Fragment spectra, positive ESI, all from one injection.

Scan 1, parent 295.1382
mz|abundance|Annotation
215.091|48.5|C10H15O5+ loss of C2H8O3
197.081|35.3|C10H13O4+ loss of C2H10O4
182.089|12.2|
181.086|100.0|C10H13O3+ loss of C2H10O5
163.075|46.1|C10H11O2+ loss of C2H12O6
155.070|11.3|C8H11O3+ loss of C4H12O5
139.075|14.8|C8H11O2+ loss of C4H12O6
137.060|56.9|C8H9O2+ loss of C4H14O6
135.080|21.1|C9H11O+ loss of C3H12O7
133.065|20.5|C9H9O+ loss of C3H14O7
129.055|17.9|C6H9O3+ loss of C6H14O5
125.060|14.1|C7H9O2+ loss of C5H14O6
123.080|23.3|C8H11O+ loss of C4H12O7
121.065|26.3|C8H9O+ loss of C4H14O7
119.049|81.3|C8H7O+ loss of C4H16O7
113.060|20.0|C6H9O2+ loss of C6H14O6
111.044|17.3|C6H7O2+ loss of C6H16O6
109.065|13.0|C7H9O+ loss of C5H14O7
107.049|24.4|C7H7O+ loss of C5H16O7
97.028|26.0|C5H5O2+ loss of C7H18O6
95.049|39.6|C6H7O+
93.070|13.4|C7H9+
87.044|14.7|C4H7O2+
85.028|16.9|C4H5O2+
83.049|15.5|C5H7O+
81.070|12.5|C6H9+
81.034|38.3|C5H5O+
69.034|48.6|C4H5O+
Assignment: Ion formula probably C12H23O8+. (p = 0.53). Retention 0.2 min.

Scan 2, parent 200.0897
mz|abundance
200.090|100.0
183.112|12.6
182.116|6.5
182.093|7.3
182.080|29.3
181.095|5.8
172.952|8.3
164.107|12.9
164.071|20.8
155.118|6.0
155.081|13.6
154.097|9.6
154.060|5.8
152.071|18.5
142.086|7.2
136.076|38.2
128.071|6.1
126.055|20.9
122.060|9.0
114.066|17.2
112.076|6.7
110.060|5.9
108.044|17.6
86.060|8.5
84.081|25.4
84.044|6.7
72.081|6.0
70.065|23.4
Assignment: Mass differences fit H2O to 182.080. Fragments with one fitting formula: 154.097 C7H12N3O+, 154.060 C6H8N3O2+, 86.060 C4H8NO+, 84.081 C5H10N+, 72.081 C4H10N+, 70.065 C4H8N+. Retention 0.3 min.

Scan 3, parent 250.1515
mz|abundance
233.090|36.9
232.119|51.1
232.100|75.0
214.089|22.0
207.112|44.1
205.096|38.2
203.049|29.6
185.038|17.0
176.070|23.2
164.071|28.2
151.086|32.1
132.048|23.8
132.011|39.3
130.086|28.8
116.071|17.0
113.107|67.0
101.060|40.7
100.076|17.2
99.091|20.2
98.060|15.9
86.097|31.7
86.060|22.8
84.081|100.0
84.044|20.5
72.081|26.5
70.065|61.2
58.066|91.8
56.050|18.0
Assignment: Fragments with one fitting formula: 116.071 C5H10NO2+, 113.107 C6H13N2+, 99.091 C5H11N2+, 86.097 C5H12N+, 86.060 C4H8NO+, 84.081 C5H10N+, 84.044 C4H6NO+, 72.081 C4H10N+, 70.065 C4H8N+, 58.066 C3H8N+, 56.050 C3H6N+. Retention 0.4 min.

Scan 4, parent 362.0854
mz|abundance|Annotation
152.057|30.5|C5H6N5O+
138.055|3.0|
137.066|5.1|
136.062|100.0|C5H6N5+
132.102|4.9|C6H14NO2+
130.086|5.0|C6H12NO2+
128.070|3.4|
116.071|3.7|
97.028|12.0|C5H5O2+
86.097|7.7|C5H12N+
84.081|13.2|C5H10N+
81.034|7.0|C5H5O+
72.081|5.6|C4H10N+
70.065|8.9|C4H8N+
Assignment: C11H17N5O7P+; most likely C11H16N5O7P as [M+H]+. No structure assigned. (p = 0.92). Retention 0.4 min.
Structure candidates for C11H16N5O7P [M+H]+, most likely first: COP(=O)(O)OCC1OC(n2cnc3c(N)ncnc32)C(O)C1O: 30%; 2'-O-methyladenosine 5'-monophosphate, COC1C(O)C(COP(=O)(O)O)OC1n1cnc2c(N)ncnc21: 6%; something else: 64%

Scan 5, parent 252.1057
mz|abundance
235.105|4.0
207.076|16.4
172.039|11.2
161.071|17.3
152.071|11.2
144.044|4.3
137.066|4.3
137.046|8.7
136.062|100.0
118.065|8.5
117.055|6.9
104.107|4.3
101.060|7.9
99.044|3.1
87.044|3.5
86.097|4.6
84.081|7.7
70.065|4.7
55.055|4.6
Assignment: Ion formula probably C9H18NO7+. This scan alone may not settle the call. Retention 0.4 min.

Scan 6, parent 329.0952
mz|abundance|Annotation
295.062|16.5|
294.060|85.2|C13H12NO7+ loss of H2O + NH3
276.050|44.6|C13H10NO6+ loss of 2 H2O + NH3
269.077|56.1|C11H13N2O6+ loss of C2H4O2
266.064|24.8|
252.050|100.0|C11H10NO6+ loss of C2H7NO2
251.066|36.9|C11H11N2O5+ loss of C2H6O3
226.071|34.3|C10H12NO5+ loss of C3H5NO3
224.055|63.1|C10H10NO5+ loss of C3H7NO3
209.075|24.8|
208.061|24.7|C10H10NO4+ loss of C3H7NO4
185.092|20.5|C8H13N2O3+ loss of C5H4O5
173.092|16.9|C7H13N2O3+ loss of C6H4O5
156.077|26.2|
152.070|17.1|C8H10NO2+ loss of C5H7NO6
130.086|27.8|C6H12NO2+ loss of C7H5NO6
122.071|31.0|
118.086|27.5|C5H12NO2+
116.071|71.6|C5H10NO2+
114.066|25.7|
111.044|18.1|C6H7O2+
110.071|28.4|
87.044|31.9|C4H7O2+
86.097|17.3|C5H12N+
84.081|83.5|C5H10N+
84.045|18.4|C4H6NO+
72.081|34.9|C4H10N+
70.065|94.8|C4H8N+
Assignment: Ion formula probably C13H17N2O8+. (p = 0.53). Retention 0.4 min.

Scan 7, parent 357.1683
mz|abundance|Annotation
357.167|100.0|precursor
340.147|14.1|
339.155|11.5|
338.144|10.7|
223.071|9.1|
212.104|8.7|
195.076|12.4|C9H11N2O3+ loss of C7H15ClN2
156.059|11.5|
147.113|12.3|C6H15N2O2+
142.086|8.6|C7H12NO2+
132.065|8.6|C5H10NO3+
130.086|29.1|C6H12NO2+
129.102|25.8|C6H13N2O+
128.071|10.0|C6H10NO2+
122.071|13.2|C6H8N3+
118.086|11.2|C5H12NO2+
116.071|33.2|C5H10NO2+
114.066|66.1|C4H8N3O+
110.071|19.3|C5H8N3+
87.044|10.3|C4H7O2+
86.097|16.6|C5H12N+
86.060|9.4|C4H8NO+
84.081|81.1|C5H10N+
84.045|10.8|C4H6NO+
82.065|9.0|C5H8N+
81.034|10.1|C5H5O+
72.081|22.4|C4H10N+
70.065|68.4|C4H8N+
Assignment: Ion formula probably C16H26ClN4O3+. Another ion of the same compound would help confirm this. (p = 0.52). Retention 0.5 min.

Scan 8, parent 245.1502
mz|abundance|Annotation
245.150|30.7|precursor
228.032|28.1|
212.091|31.6|
200.092|37.9|C9H14NO4+ loss of C2H7N
199.181|14.3|
187.108|22.5|C8H15N2O3+ loss of C3H6O
182.080|26.3|C9H12NO3+ loss of C2H9NO
182.027|18.8|
166.086|34.8|C9H12NO2+ loss of C2H9NO2
164.131|49.7|C10H16N2+•
156.138|13.8|C9H18NO+ loss of C2H3NO3
154.086|26.0|C8H12NO2+ loss of C3H9NO2
141.102|19.1|C7H13N2O+ loss of C4H8O3
130.087|15.2|C6H12NO2+ loss of C5H9NO2
129.102|19.0|C6H13N2O+ loss of C5H8O3
128.107|24.8|C7H14NO+ loss of C4H7NO3
116.071|41.2|C5H10NO2+ loss of C6H11NO2
114.091|14.0|C6H12NO+ loss of C5H9NO3
114.066|100.0|
101.060|13.8|C5H9O2+ loss of C6H12N2O2
100.076|22.9|C5H10NO+ loss of C6H11NO3
87.055|21.3|C3H7N2O+ loss of C8H14O3
86.097|70.6|C5H12N+ loss of C6H9NO4
85.029|14.2|C4H5O2+ loss of C7H16N2O2
84.081|67.7|C5H10N+ loss of C6H11NO4
84.044|30.6|C4H6NO+ loss of C7H15NO3
72.081|38.3|C4H10N+ loss of C7H11NO4
70.066|52.9|C4H8N+ loss of C7H13NO4
Assignment: C11H21N2O4+; most likely C11H20N2O4 as [M+H]+. No structure assigned. Class: Carboxylic acids and derivatives. This scan alone may not settle the call. (p = 0.81). Retention 0.7 min.

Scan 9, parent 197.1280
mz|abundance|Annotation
197.128|100.0|precursor
180.065|7.9|
179.118|12.8|C10H15N2O+ loss of H2O
179.068|5.8|
174.985|27.7|
172.953|18.0|
168.102|7.6|C9H14NO2+ loss of CH3N
156.102|7.1|C8H14NO2+ loss of C2H3N
154.942|7.0|
152.071|19.1|C8H10NO2+ loss of C2H7N
151.086|4.5|C8H11N2O+ loss of C2H6O
151.075|8.3|C9H11O2+ loss of CH6N2
151.039|6.9|
150.091|6.4|C9H12NO+ loss of CH5NO
137.060|12.3|C8H9O2+ loss of C2H8N2
136.076|8.8|C8H10NO+ loss of C2H7NO
124.076|10.8|C7H10NO+ loss of C3H7NO
114.066|10.4|
110.060|7.4|C6H8NO+ loss of C4H9NO
101.060|8.0|C5H9O2+ loss of C5H8N2
98.071|7.2|
97.076|27.9|C5H9N2+ loss of C5H8O2
93.070|15.9|C7H9+ loss of C3H8N2O2
85.028|7.6|C4H5O2+ loss of C6H12N2
84.081|20.2|C5H10N+ loss of C5H7NO2
72.081|6.7|C4H10N+ loss of C6H7NO2
70.065|8.9|C4H8N+ loss of C6H9NO2
56.965|7.0|
Assignment: Ion formula probably C10H17N2O2+. (p = 0.89). Retention 0.7 min.

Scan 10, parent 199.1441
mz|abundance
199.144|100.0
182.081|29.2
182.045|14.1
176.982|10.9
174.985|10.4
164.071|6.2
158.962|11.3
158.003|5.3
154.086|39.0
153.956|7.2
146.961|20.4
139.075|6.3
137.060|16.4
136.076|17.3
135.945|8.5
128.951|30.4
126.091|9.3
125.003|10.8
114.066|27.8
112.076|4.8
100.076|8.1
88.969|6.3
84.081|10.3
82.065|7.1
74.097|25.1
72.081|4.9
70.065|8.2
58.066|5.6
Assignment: Ion formula probably C10H19N2O2+. Retention 0.9 min.

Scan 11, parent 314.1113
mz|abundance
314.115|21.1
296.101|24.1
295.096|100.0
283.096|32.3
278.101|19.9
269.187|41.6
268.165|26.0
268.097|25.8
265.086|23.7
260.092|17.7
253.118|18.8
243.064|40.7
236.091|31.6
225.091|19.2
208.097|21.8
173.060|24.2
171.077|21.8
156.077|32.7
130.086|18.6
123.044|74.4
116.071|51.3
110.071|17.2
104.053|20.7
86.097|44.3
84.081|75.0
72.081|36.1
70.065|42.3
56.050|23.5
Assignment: Fragments with one fitting formula: 116.071 C5H10NO2+, 86.097 C5H12N+, 84.081 C5H10N+, 72.081 C4H10N+, 70.065 C4H8N+, 56.050 C3H6N+. Ranked ion formulas (unconfirmed): C16H16N3O4+ (87% of fragment height). Retention 1.0 min.

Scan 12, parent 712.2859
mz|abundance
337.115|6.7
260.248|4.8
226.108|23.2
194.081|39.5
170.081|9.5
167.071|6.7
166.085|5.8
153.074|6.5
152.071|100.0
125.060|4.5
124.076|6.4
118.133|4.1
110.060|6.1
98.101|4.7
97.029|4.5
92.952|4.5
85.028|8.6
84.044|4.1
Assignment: Fragments with one fitting formula: 85.028 C4H5O2+. Retention 1.0 min.

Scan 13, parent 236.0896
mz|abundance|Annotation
236.089|51.9|precursor
217.097|9.6|
213.922|100.0|
203.938|13.3|
201.922|22.5|
190.051|8.8|
183.912|33.0|
179.106|8.7|
177.055|32.9|C10H9O3+ loss of H6NNaO
176.143|9.4|
149.059|9.2|C9H9O2+ loss of CH6NNaO2
148.112|44.4|
147.044|40.9|C9H7O2+ loss of CH8NNaO2
139.050|9.1|
137.107|37.3|
137.046|9.9|
107.049|24.6|C7H7O+ loss of C3H8NNaO3
105.070|9.1|C8H9+ loss of C2H6NNaO4
101.060|9.1|C5H9O2+ loss of C5H6NNaO2
95.085|8.8|C7H11+ loss of C3H4NNaO4
90.977|29.6|
86.096|45.4|C5H12N+ loss of C5H3NaO4
84.081|73.0|C5H10N+ loss of C5H5NaO4
81.070|9.3|C6H9+ loss of C4H6NNaO4
72.081|31.4|C4H10N+ loss of C6H5NaO4
70.065|23.0|C4H8N+ loss of C6H7NaO4
58.065|9.9|C3H8N+ loss of C7H7NaO4
55.935|30.0|
Assignment: C10H15NNaO4+; most likely C10H15NO4 as [M+Na]+. No structure assigned. Another ion of the same compound would help confirm this. (p = 0.83). Retention 1.3 min.

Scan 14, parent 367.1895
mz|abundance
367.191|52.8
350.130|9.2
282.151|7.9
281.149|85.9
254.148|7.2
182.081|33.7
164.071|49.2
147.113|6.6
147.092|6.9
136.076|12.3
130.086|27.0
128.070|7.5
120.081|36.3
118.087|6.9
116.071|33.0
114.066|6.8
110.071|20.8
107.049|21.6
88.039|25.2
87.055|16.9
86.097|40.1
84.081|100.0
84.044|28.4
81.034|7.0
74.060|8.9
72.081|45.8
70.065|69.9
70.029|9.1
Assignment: Fragments with one fitting formula: 147.092 C9H11N2+, 120.081 C8H10N+, 118.087 C5H12NO2+, 116.071 C5H10NO2+, 114.066 C4H8N3O+, 88.039 C3H6NO2+, 87.055 C3H7N2O+, 86.097 C5H12N+, 84.081 C5H10N+, 84.044 C4H6NO+, 74.060 C3H8NO+, 72.081 C4H10N+, 70.065 C4H8N+, 70.029 C3H4NO+. Ranked ion formulas (unconfirmed): C15H31N2O6S+ (93% of fragment height). Retention 1.5 min.

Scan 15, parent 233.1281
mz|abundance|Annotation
233.128|100.0|precursor
216.123|3.2|
202.107|2.9|
184.097|2.7|
169.086|2.9|
162.091|1.5|C10H12NO+ loss of C3H5NO
159.044|6.5|C10H7O2+ loss of C3H10N2
151.075|1.7|C9H11O2+ loss of C4H6N2
146.117|1.5|
134.096|3.5|C9H12N+ loss of C4H5NO2
133.076|15.5|C8H9N2+ loss of C5H8O2
124.076|1.3|C7H10NO+ loss of C6H7NO
116.071|1.7|
114.066|12.8|
112.050|2.8|
111.044|2.9|C6H7O2+ loss of C7H10N2
104.071|28.1|C4H10NO2+ loss of C9H7N
101.060|3.5|C5H9O2+ loss of C8H8N2
88.039|1.8|C3H6NO2+ loss of C10H11N
86.097|6.2|C5H12N+ loss of C8H5NO2
84.960|2.9|
84.081|14.4|C5H10N+ loss of C8H7NO2
83.049|3.0|C5H7O+ loss of C8H10N2O
74.060|1.8|C3H8NO+ loss of C10H9NO
72.081|1.8|C4H10N+ loss of C9H7NO2
72.045|1.4|C3H6NO+ loss of C10H11NO
70.065|5.6|C4H8N+ loss of C9H9NO2
60.045|1.6|C2H6NO+ loss of C11H11NO
Assignment: C13H17N2O2+; most likely C13H16N2O2 as [M+H]+. No structure assigned. (p = 0.78). Retention 1.6 min.

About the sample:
Source: Mus musculus
Acquired on: Q Exactive
Preparation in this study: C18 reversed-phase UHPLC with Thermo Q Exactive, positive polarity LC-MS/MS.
Study design: Untargeted metabolomics of mice exposed to sleep disruption.
Method: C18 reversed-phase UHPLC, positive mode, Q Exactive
Treatment: sleep disruption (group not specified)
Strain: C57BL/6N
Title: ONR MouseStudy
